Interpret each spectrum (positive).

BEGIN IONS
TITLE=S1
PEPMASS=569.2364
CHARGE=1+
401.1227 17 C21H21O8+ loss of C10H16O2
383.1116 24 C21H19O7+ loss of C10H18O3
267.0857 12 C13H15O6+
253.1061 4 C13H17O5+
249.0754 18 C13H13O5+
235.0961 10 C13H15O4+
217.0854 35 C13H13O3+
203.0696 9 C12H11O3+
199.0748 8 C13H11O2+
149.0231 100 C8H5O3+
69.0696 10 C5H9+
END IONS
Ion formula probably C31H37O10+. Estimated probability 0.64. Retention time: 18.6 min.

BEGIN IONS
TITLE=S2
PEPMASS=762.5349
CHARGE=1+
223.1324 6 C13H19O3+
205.1221 100 C13H17O2+
177.1257 4
163.0754 7 C10H11O2+
159.1163 10 C12H15+
149.0592 13 C9H9O2+
117.0907 15 C6H13O2+
59.0489 19 C3H7O+
END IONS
Ion formula probably C40H76NO12+. This ion alone may not settle the call. Estimated probability 0.79. Retention time: 20.1 min.

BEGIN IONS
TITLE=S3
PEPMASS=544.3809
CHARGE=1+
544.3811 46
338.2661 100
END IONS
Candidate ion formulas, none certain: C27H55NNaO8+ (80% of fragment height). Top candidate: [M+Na]+ of C27H55NO8. Retention time: 20.7 min.

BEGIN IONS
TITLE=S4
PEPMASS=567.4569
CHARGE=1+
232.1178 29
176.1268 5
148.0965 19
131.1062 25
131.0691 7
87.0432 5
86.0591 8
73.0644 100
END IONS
Small ions: 148.0965 C6H14NO3+, 131.1062 C7H15O2+, 73.0644 C4H9O+. Candidate ion formulas, none certain: C29H63N2O8+ (48% of fragment height). Retention time: 20.7 min.

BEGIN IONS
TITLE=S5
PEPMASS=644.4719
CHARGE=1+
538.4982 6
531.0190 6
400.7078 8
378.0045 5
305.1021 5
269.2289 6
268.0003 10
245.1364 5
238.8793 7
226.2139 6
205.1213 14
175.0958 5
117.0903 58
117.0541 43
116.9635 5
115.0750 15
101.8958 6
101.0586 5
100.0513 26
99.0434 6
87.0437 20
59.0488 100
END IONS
Small ions: 117.0903 C6H13O2+, 117.0541 C5H9O3+, 115.0750 C6H11O2+, 99.0434 C5H7O2+, 87.0437 C4H7O2+, 59.0488 C3H7O+. Retention time: 20.9 min.

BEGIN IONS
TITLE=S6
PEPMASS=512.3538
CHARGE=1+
512.3542 100 C26H51NNaO7+ precursor
382.2556 62 C19H37NNaO5+ loss of C7H14O2
364.2448 7 C19H35NNaO4+ loss of C7H16O3
357.9667 3
338.2668 34
334.2973 3
303.8252 3
288.8082 3
256.2638 5
234.2484 3
231.9217 3
215.2754 3
214.8231 3
98.1050 3
84.0736 3
82.9221 5
73.0599 3
71.0128 3 C3H3O2+
END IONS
Ion formula probably C26H51NNaO7+. This scan alone may not settle the call. Estimated probability 0.75. Retention time: 21.0 min.

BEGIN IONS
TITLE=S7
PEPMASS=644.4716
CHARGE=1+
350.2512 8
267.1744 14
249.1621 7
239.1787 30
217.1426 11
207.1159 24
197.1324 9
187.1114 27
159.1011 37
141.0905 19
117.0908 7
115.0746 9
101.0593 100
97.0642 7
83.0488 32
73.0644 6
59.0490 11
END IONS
Candidate ion formulas, none certain: C35H66NO9+ (83% of fragment height). If C35H66NO9+: peaks explained: 267.1744 C19H23O+, 249.1621 C19H21+, 239.1787 C18H23+, 217.1426 C11H21O4+, 207.1159 C16H15+, 197.1324 C15H17+, 187.1114 C13H15O+, 159.1011 C8H15O3+, 141.0905 C8H13O2+, 117.0908 C6H13O2+, 115.0746 C6H11O2+, 101.0593 C5H9O2+, 97.0642 C6H9O+, 83.0488 C5H7O+, 73.0644 C4H9O+, 59.0490 C3H7O+. Retention time: 21.6 min.

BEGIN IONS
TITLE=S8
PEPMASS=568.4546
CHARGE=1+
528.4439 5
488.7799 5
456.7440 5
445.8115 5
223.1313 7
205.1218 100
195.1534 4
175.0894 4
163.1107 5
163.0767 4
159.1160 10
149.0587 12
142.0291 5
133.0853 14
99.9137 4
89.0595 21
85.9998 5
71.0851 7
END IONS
Small ions: 159.1160 C12H15+, 133.0853 C6H13O3+, 89.0595 C4H9O2+, 71.0851 C5H11+. Possible markers: 89.0595 (polyethylene glycol unit). Retention time: 21.7 min.

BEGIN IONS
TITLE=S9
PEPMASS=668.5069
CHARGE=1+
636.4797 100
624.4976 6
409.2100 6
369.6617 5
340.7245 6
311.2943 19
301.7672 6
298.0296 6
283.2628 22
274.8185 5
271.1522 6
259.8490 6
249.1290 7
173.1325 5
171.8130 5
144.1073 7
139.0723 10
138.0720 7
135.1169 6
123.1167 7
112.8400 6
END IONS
Mass differences fit CH4O to 636.4797. Small ions: 173.1325 C13H17+, 135.1169 C10H15+, 123.1167 C9H15+. Retention time: 21.8 min.

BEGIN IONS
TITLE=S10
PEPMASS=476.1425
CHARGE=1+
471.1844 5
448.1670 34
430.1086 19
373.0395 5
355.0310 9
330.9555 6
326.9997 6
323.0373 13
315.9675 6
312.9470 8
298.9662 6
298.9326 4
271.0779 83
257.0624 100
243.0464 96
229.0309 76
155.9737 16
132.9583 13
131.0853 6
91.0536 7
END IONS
Small ions: 131.0853 C10H11+, 91.0536 C7H7+. Retention time: 24.9 min.

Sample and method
Source given for the study: environmental samples
Acquired on: Q Exactive
Study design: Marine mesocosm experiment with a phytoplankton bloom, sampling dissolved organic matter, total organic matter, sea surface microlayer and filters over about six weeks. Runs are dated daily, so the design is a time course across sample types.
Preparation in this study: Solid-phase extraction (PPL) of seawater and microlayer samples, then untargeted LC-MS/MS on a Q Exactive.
Material: filter
Setting: seaspray mesocosm
Extract: solid-phase extraction (PPL)
Dataset: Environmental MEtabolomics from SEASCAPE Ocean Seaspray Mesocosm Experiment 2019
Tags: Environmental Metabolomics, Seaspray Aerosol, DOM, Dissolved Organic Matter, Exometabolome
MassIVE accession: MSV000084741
